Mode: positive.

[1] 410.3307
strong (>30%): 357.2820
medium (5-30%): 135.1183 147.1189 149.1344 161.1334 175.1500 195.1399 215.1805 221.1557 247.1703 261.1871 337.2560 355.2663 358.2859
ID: [M+NH4]+ of C24H40O4; probably ChenoDeoxyCholic acid, CC(CCC(=O)O)C1CCC2C3C(O)CC4CC(O)CCC4(C)C3CCC12C or a near isomer. Likely class: Steroids and steroid derivatives. Confidence 0.81. RT = 6.0 min.
Peaks: 357.2820 C24H37O2+ | 221.1557 C14H21O2+ | 215.1805 C16H23+ | 195.1399 C12H19O2+ | 175.1500 C13H19+ | 161.1334 C12H17+ | 135.1183 C10H15+
Chance of each structure for C24H40O4 [M+NH4]+: Deoxycholic acid, CC(CCC(=O)O)C1CCC2C3CCC4CC(O)CCC4(C)C3CC(O)C12C 0.30 | ChenoDeoxyCholic acid, CC(CCC(=O)O)C1CCC2C3C(O)CC4CC(O)CCC4(C)C3CCC12C 0.09 | Hyodeoxycholic acid, CC(CCC(=O)O)C1CCC2C3CC(O)C4CC(O)CCC4(C)C3CCC12C 0.09 | CC(CCC(=O)O)C1CCC2C3CCC4CC(O)CCC4(C)C3C(O)CC12C 0.05 | other 0.47

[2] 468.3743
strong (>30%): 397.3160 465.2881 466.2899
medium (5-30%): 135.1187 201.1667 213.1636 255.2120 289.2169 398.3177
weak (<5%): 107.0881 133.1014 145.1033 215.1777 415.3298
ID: The ion is C27H50NO5+. This scan alone may not settle the call. Much of the strong signal is not assigned to this ion. RT = 6.0 min

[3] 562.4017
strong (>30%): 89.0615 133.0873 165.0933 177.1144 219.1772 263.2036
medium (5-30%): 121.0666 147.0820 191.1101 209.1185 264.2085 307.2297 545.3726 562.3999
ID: Best ion formula, uncertain: C29H56NO9+. This scan alone may not settle the call. Confidence 0.79. RT = 6.4 min.
Peaks: 562.3999 C29H56NO9+ precursor | 545.3726 C29H53O9+ | 307.2297 C19H31O3+ | 263.2036 C17H27O2+ | 209.1185 C12H17O3+ | 147.0820 C10H11O+

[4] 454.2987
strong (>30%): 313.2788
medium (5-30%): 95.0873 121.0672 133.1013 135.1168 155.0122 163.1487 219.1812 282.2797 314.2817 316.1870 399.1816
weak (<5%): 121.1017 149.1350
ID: Likely the lipid LPE 16:0 (C21H44NO7P, [M+H]+). Much of the strong signal is not assigned to this ion. RT = 6.4 min

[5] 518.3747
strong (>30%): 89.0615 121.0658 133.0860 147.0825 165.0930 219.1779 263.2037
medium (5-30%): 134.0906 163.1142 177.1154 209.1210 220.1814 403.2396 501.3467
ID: The ion is C27H52NO8+. This scan alone may not settle the call. RT = 6.4 min

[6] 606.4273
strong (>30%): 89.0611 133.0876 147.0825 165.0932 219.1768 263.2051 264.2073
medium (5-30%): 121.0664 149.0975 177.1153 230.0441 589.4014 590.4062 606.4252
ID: The ion is C31H60NO10+. This scan alone may not settle the call. Confidence 0.90. RT = 6.4 min.
Peaks: 606.4252 C31H60NO10+ precursor | 589.4014 C31H57O10+ | 230.0441 C12H8NO4+ | 219.1768 C15H23O+ | 149.0975 C10H13O+ | 121.0664 C8H9O+ | 89.0611 C4H9O2+

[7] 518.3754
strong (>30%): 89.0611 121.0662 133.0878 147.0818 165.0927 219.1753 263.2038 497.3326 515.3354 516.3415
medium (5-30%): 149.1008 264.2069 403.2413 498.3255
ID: The ion is C27H52NO8+. RT = 6.5 min

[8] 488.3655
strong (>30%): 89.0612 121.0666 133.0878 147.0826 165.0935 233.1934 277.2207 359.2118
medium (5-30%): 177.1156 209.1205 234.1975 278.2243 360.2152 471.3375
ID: Precursor loses NH3 to 471.3375. Low-mass fragments fit 89.0612 C4H9O2+. RT = 6.7 min

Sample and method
Source: Homo sapiens
Mass spectrometer: maXis
Study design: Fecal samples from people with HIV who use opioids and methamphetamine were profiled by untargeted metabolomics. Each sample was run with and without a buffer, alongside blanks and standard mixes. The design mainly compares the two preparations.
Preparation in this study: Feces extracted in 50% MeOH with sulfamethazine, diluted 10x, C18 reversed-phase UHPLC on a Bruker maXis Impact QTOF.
Method: C18 RP-UHPLC, Bruker maXis Impact
Clinical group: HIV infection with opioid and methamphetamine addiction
Treatment: with buffer
Material: feces
Extract: 50% methanol
Project: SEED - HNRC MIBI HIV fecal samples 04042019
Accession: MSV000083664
